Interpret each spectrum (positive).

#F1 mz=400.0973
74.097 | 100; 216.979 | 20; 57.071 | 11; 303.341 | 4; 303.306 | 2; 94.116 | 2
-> Small ions: 74.097 C4H12N+. Candidate ion formulas, none certain: C16H19FN3O6S+ 0.10. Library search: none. Observed at 8.8 min.

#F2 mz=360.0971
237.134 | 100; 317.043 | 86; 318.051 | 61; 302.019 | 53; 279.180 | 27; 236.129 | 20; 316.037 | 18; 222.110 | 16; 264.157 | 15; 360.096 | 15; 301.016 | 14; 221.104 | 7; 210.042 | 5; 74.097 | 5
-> Neutral losses: C3H6 to 318.051. Small ions: 74.097 C4H12N+. Candidate ion formulas, none certain: C16H20NNaO5P+ 0.10. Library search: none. Observed at 10.4 min.

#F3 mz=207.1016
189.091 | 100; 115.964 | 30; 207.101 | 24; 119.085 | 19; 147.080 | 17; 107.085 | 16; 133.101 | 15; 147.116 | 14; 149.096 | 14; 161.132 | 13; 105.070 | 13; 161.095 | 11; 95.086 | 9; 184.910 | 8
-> C12H15O3+; most likely C12H14O3 as [M+H]+. No structure assigned. Observed at 8.8 min.
Annotated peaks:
207.101: precursor
189.091: C12H13O2+
149.096: C10H13O+
147.080: C10H11O+
133.101: C10H13+
119.085: C9H11+
107.085: C8H11+
105.070: C8H9+
95.086: C7H11+

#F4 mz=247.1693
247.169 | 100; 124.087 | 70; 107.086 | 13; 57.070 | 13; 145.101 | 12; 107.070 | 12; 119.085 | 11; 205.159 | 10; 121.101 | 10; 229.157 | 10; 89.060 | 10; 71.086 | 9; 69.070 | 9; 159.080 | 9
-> Composition C16H23O2+; not identified further. Observed at 9.9 min.
Annotated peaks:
247.169: precursor
205.159: C14H21O+
159.080: C11H11O+
145.101: C11H13+
121.101: C9H13+
119.085: C9H11+
107.086: C8H11+
71.086: C5H11+
69.070: C5H9+
57.070: C4H9+

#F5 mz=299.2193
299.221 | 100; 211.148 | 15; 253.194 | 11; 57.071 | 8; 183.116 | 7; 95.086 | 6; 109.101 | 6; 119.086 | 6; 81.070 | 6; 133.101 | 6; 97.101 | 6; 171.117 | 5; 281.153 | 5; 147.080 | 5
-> Composition C15H32NaO4+; not identified further. This ion alone may not settle the call. Observed at 9.5 min.

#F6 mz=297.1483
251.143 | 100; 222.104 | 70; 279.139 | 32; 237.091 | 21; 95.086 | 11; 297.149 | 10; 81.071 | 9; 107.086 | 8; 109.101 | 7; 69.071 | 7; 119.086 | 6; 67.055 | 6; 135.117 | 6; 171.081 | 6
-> C19H21O3+; most likely C19H20O3 as [M+H]+. No structure assigned. Observed at 9.7 min.
Annotated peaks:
297.149: precursor
279.139: C19H19O2+
251.143: C18H19O+
222.104: C16H14O+•
171.081: C12H11O+
135.117: C10H15+
119.086: C9H11+
109.101: C8H13+
107.086: C8H11+
95.086: C7H11+
81.071: C6H9+
69.071: C5H9+
67.055: C5H7+
Structure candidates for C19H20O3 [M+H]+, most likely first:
Cryptotanshinone, CC1COC2=C1C(=O)C(=O)c1c2ccc2c1CCCC2(C)C (23%)
not listed (77%)

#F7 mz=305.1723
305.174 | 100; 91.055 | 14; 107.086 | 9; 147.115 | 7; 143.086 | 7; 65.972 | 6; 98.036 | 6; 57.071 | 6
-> C16H26NaO4+; most likely C16H26O4 as [M+Na]+. No structure assigned. A better scan would help confirm this. Observed at 9.7 min.
Annotated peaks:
305.174: precursor
143.086: C11H11+
107.086: C8H11+
91.055: C7H7+
57.071: C4H9+

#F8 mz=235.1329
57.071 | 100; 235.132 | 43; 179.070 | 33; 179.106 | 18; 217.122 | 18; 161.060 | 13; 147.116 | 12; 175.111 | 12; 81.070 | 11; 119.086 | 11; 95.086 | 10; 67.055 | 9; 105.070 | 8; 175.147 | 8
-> C14H19O3+; most likely C14H18O3 as [M+H]+. No structure assigned. Observed at 9.1 min.
Annotated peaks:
235.132: precursor
179.070: C10H11O3+
175.111: C12H15O+
161.060: C10H9O2+
119.086: C9H11+
105.070: C8H9+
95.086: C7H11+
81.070: C6H9+
67.055: C5H7+
57.071: C4H9+

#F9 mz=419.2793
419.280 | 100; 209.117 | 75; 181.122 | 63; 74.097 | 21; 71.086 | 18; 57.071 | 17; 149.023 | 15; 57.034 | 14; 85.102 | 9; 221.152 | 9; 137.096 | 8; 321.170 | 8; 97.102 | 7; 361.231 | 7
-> Likely smenopyrone, CCc1oc(C(C)C(O)C(C)C2=C(C)C(=O)C(C)C(C(C)CC)O2)c(C)c(=O)c1C or a close isomer (C25H38O5, [M+H]+). Observed at 9.7 min.
Annotated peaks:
419.280: precursor
321.170: C18H25O5+
209.117: C12H17O3+
181.122: C11H17O2+
149.023: C8H5O3+
137.096: C9H13O+
97.102: C7H13+
85.102: C6H13+
71.086: C5H11+
57.071: C4H9+
57.034: C3H5O+
Structure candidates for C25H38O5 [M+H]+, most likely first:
smenopyrone, CCc1oc(C(C)C(O)C(C)C2=C(C)C(=O)C(C)C(C(C)CC)O2)c(C)c(=O)c1C (46%)
not listed (54%)

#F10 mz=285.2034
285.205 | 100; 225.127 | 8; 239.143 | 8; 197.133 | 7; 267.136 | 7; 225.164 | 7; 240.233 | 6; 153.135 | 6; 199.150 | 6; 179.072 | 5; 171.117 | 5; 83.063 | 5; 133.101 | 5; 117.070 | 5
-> Composition C14H30NaO4+; not identified further. This ion alone may not settle the call. Observed at 8.8 min.

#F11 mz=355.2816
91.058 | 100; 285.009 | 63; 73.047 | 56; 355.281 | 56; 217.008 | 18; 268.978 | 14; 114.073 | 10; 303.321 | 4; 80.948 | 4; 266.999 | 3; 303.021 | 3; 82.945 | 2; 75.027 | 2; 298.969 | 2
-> Likely siloxane background ion. Observed at 10.6 min.

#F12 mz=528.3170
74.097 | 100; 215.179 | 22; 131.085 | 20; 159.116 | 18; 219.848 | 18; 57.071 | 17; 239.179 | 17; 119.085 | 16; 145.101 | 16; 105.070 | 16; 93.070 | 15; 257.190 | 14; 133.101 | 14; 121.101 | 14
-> Small ions: 145.101 C11H13+, 121.101 C9H13+, 119.085 C9H11+, 105.070 C8H9+, 93.070 C7H9+, 74.097 C4H12N+. Formula: undetermined. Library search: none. Observed at 9.3 min.

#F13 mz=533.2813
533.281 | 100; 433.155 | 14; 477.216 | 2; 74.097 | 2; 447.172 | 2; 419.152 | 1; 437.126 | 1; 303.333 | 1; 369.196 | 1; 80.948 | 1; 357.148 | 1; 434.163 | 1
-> C35H37N2O3+; most likely C35H36N2O3 as [M+H]+. No structure assigned. Observed at 10.6 min.
Annotated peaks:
533.281: precursor
447.172: C29H23N2O3+
433.155: C28H21N2O3+
369.196: C25H25N2O+
74.097: C4H12N+
Structure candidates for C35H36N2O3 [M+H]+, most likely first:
2-Anilino-3-methyl-6-(dibutylamino)fluoran, CCCCN(CCCC)c1ccc2c(c1)Oc1cc(C)c(Nc3ccccc3)cc1C21OC(=O)c2ccccc21 (30%)
CCCCN(CCCC)c1ccc2c(c1)Oc1cc(Nc3ccccc3)c(C)cc1C21OC(=O)c2ccccc21 (5%)
CCCCN(CCCC)c1ccc2c(c1)C1(OC(=O)c3ccccc31)c1cc(Nc3ccccc3)c(C)cc1O2 (3%)
not listed (62%)

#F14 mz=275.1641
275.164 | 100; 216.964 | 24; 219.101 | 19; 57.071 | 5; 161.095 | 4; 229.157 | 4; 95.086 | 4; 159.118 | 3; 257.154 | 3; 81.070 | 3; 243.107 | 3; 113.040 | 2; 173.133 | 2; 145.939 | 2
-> Best ion formula, uncertain: C17H23O3+. Observed at 9.2 min.
Annotated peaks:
275.164: precursor
257.154: C17H21O2+
219.101: C13H15O3+
173.133: C13H17+
159.118: C12H15+
113.040: C9H5+
95.086: C7H11+
81.070: C6H9+
57.071: C4H9+

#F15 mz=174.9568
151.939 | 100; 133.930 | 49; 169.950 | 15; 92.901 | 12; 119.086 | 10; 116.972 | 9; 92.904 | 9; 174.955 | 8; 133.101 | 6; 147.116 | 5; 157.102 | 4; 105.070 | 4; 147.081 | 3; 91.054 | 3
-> Likely inorganic or metal-containing ion. Observed at 8.6 min.

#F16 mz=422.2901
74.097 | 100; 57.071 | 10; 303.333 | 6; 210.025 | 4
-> Best ion formula, uncertain: C24H40NO5+. A better scan would help confirm this. Observed at 9.0 min.
Annotated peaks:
74.097: C4H12N+
57.071: C4H9+

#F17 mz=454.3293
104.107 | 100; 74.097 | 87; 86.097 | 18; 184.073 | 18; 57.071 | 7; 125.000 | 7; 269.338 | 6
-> Tentatively the lipid LPC O-14:0 (C22H48NO6P, [M+H]+). Observed at 9.3 min.
Annotated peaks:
184.073: C5H15NO4P+
125.000: C2H6O4P+
104.107: C5H14NO+
86.097: C5H12N+
74.097: C4H12N+
57.071: C4H9+

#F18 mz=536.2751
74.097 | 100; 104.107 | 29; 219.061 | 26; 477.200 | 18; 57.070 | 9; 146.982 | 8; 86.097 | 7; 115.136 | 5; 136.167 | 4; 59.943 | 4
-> Tentatively the lipid LPC 18:5 (C26H44NO7P, [M+Na]+). This ion alone may not settle the call. Observed at 8.8 min.
Annotated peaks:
146.982: C2H5NaO4P+
104.107: C5H14NO+
86.097: C5H12N+
74.097: C4H12N+
57.070: C4H9+

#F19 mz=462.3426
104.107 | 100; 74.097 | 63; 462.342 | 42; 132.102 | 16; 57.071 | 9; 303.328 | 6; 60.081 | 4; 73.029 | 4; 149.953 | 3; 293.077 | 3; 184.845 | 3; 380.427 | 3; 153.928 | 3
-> [M+H]+ of C24H47NO7; a weak lead is LDGCC 14:0, CCCCCCCCCCCCCC(=O)OCC(O)COC(OCC[N+](C)(C)C)C(=O)[O-] or something close to it. Observed at 9.0 min.
Annotated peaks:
462.342: precursor
132.102: C6H14NO2+
104.107: C5H14NO+
74.097: C4H12N+
57.071: C4H9+
Structure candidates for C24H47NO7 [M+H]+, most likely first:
LDGCC 14:0, CCCCCCCCCCCCCC(=O)OCC(O)COC(OCC[N+](C)(C)C)C(=O)[O-] (25%)
not listed (75%)

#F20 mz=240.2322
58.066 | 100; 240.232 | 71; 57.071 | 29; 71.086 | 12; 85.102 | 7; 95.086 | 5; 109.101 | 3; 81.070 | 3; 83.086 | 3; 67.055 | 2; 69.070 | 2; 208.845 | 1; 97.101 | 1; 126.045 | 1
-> C15H30NO+; most likely C15H29NO as [M+H]+. No structure assigned. Observed at 10.3 min.
Annotated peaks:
240.232: precursor
95.086: C7H11+
85.102: C6H13+
71.086: C5H11+
58.066: C3H8N+
57.071: C4H9+

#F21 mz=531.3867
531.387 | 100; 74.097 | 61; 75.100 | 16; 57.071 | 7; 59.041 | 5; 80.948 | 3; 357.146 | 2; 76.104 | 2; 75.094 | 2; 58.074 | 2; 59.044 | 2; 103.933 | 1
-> Composition C27H56NaO8+; not identified further. This ion alone may not settle the call. Observed at 10.7 min.

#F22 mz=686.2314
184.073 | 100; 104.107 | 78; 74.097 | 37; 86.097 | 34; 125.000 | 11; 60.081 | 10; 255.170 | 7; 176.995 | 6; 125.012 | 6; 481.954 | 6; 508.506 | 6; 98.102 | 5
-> Small ions: 104.107 C5H14NO+, 86.097 C5H12N+, 74.097 C4H12N+, 60.081 C3H10N+. Possible markers: 104.107 (choline). Formula: undetermined. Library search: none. Observed at 8.5 min.

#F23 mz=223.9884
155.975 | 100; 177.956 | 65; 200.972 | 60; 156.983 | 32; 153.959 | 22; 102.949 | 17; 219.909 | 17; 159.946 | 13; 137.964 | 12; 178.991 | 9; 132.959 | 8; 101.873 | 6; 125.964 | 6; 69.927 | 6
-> Likely inorganic or metal-containing ion. Observed at 9.9 min.

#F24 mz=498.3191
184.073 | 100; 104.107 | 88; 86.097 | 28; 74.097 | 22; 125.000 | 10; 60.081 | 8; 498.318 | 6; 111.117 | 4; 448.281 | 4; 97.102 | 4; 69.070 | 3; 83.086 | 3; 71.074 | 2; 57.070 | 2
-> Tentatively the lipid LPC 15:0;O (C23H48NO8P, [M+H]+). Observed at 8.8 min.
Annotated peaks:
498.318: precursor
184.073: C5H15NO4P+
125.000: C2H6O4P+
111.117: C8H15+
104.107: C5H14NO+
86.097: C5H12N+
74.097: C4H12N+
60.081: C3H10N+

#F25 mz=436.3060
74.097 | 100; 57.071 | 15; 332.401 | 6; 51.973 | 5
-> Best ion formula, uncertain: C25H42NO5+. Observed at 9.5 min.
Annotated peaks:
74.097: C4H12N+
57.071: C4H9+

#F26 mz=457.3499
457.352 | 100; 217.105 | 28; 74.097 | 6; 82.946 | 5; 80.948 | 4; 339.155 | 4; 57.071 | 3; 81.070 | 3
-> C24H50NaO6+; most likely C24H50O6 as [M+Na]+. No structure assigned. Observed at 10.6 min.
Annotated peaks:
457.352: precursor
217.105: C8H18NaO5+
81.070: C6H9+
57.071: C4H9+

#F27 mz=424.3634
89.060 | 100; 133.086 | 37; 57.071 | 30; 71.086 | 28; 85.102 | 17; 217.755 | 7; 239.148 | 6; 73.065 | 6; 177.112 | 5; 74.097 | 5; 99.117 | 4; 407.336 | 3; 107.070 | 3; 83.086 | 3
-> [M+NH4]+ of C22H46O6; a weak lead is Laureth-5, CCCCCCCCCCCCOCCOCCOCCOCCOCCO or something close to it. Observed at 10.5 min.
Annotated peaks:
99.117: C7H15+
85.102: C6H13+
73.065: C4H9O+
71.086: C5H11+
57.071: C4H9+
Structure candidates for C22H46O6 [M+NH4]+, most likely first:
Laureth-5, CCCCCCCCCCCCOCCOCCOCCOCCOCCO (69%)
CCCCCC(C)CCCCCOCCOCCOCCOCCOCCO (7%)
CCCCCCCCC(C)CCOCCOCCOCCOCCOCCO (6%)
CCCCCCC(C)CCCCOCCOCCOCCOCCOCCO (3%)
not listed (15%)

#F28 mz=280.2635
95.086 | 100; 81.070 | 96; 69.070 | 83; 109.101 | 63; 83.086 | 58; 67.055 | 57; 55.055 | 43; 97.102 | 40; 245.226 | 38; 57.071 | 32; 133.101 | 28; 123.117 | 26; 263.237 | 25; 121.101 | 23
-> Tentatively the lipid FA 18:2 amide (C18H33NO, [M+H]+). Observed at 10.2 min.
Annotated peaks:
263.237: C18H31O+
133.101: C10H13+
123.117: C9H15+
121.101: C9H13+
109.101: C8H13+
97.102: C7H13+
95.086: C7H11+
83.086: C6H11+
81.070: C6H9+
69.070: C5H9+
67.055: C5H7+
57.071: C4H9+
55.055: C4H7+

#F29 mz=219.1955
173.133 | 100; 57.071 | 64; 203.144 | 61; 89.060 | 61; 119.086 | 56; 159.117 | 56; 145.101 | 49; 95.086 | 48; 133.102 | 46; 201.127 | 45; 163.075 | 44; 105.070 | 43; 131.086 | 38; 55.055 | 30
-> Composition C12H27O3+; not identified further. Observed at 9.4 min.

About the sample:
Source given for the study: environmental samples
Acquired on: Q Exactive
Setting: CTD cast seawater
Material: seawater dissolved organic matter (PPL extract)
Method: LC-MS/MS positive mode, Q Exactive
Title: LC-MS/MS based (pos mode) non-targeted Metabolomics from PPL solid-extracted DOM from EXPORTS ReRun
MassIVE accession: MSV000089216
